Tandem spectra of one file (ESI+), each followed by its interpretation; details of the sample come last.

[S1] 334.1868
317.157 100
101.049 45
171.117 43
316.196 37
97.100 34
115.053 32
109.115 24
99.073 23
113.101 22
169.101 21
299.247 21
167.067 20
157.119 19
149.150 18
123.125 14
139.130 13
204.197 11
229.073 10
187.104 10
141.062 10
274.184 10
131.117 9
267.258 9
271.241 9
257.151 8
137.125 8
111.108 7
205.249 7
Small ions: 171.117 C13H15+, 169.101 C13H13+. Retention 0.1 min.

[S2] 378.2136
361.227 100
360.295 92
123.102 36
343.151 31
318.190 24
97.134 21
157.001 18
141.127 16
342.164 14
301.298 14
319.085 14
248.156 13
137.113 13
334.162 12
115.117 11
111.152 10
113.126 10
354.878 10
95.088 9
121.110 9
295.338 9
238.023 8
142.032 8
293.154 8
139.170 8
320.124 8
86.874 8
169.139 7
Tentative composition C17H32NO8+. A better scan would help confirm this. Some main peaks are unassigned, so the spectrum may be mixed. Retention 0.1 min.

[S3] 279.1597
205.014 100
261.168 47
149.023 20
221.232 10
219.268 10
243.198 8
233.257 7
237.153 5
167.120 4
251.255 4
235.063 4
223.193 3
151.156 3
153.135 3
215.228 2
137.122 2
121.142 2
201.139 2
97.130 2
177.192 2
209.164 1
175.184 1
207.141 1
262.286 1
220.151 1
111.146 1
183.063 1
Ion formula C16H23O4+; adduct and structure open. A better scan would help confirm this. Some main peaks are unassigned, so the spectrum may be mixed. Retention 0.1 min.

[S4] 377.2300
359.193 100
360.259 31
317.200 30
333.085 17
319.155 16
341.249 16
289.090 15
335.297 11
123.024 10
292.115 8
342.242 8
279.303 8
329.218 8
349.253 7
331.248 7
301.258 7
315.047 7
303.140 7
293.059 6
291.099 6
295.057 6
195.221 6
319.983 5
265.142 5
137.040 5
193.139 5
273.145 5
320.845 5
Tentative composition C20H34NaO5+. A better scan would help confirm this. Some main peaks are unassigned, so the spectrum may be mixed. Retention 0.2 min.

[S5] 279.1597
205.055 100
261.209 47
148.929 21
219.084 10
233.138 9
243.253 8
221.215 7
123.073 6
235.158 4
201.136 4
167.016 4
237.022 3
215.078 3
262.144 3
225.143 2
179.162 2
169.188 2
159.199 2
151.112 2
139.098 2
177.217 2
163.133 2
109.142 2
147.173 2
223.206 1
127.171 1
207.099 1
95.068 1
Tentative composition C16H23O4+. A better scan would help confirm this. Some main peaks are unassigned, so the spectrum may be mixed. Retention 0.5 min.

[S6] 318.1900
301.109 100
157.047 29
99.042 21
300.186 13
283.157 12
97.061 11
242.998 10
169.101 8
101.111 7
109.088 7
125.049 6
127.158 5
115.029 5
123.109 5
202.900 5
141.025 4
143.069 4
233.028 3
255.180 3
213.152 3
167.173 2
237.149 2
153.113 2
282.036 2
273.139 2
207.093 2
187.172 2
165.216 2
Ion formula C15H28NO6+; adduct and structure open. A better scan would help confirm this. Some main peaks are unassigned, so the spectrum may be mixed. Retention 0.6 min.

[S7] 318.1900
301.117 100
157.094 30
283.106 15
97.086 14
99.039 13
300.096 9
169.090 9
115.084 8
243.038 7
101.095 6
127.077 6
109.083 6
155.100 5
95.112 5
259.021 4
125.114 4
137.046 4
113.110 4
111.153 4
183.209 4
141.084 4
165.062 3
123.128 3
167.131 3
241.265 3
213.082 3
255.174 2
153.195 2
Ion formula C15H28NO6+; adduct and structure open. A better scan would help confirm this. Some main peaks are unassigned, so the spectrum may be mixed. Retention 1.0 min.

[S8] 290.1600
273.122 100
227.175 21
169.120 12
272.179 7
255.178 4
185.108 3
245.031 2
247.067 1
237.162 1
Ion formula C13H24NO6+; adduct and structure open. A better scan would help confirm this. Retention 1.0 min.

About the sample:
Sample origin: Homo sapiens
Mass spectrometer: LTQ Velos ETD
This injection: clinical group: reference population (no known metabolic disease); material: cerebrospinal fluid; method: lipidomics LC-MS/MS positive mode
Title: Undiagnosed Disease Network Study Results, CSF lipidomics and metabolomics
